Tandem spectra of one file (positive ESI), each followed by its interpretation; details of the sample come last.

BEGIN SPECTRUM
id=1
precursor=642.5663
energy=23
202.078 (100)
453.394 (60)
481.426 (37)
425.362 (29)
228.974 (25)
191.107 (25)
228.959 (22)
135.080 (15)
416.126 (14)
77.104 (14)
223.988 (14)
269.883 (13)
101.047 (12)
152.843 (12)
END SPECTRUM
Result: Ion formula C38H76NO6+; adduct and structure open. Observed at 679 s.

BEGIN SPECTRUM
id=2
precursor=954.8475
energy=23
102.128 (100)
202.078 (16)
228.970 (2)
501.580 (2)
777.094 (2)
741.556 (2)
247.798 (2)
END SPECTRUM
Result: Ion formula probably C61H112NO6+. Observed at 680 s.
Peak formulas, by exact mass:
202.078 C16H10+•

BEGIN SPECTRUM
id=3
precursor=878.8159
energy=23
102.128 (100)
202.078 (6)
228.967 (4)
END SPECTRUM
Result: Ion formula probably C55H108NO6+. Observed at 680 s.

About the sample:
Source: Homo sapiens
Mass spectrometer: Thermo Orbitrap Exploris 240
Material: cultured fibroblast cells
Strain: HFF-hTERT fibroblasts
Treatment: mock infection
Time: 72 hours post infection
This injection: infection status: Uninfected; sample source: Primary human fibroblast cells (HFF)
Study: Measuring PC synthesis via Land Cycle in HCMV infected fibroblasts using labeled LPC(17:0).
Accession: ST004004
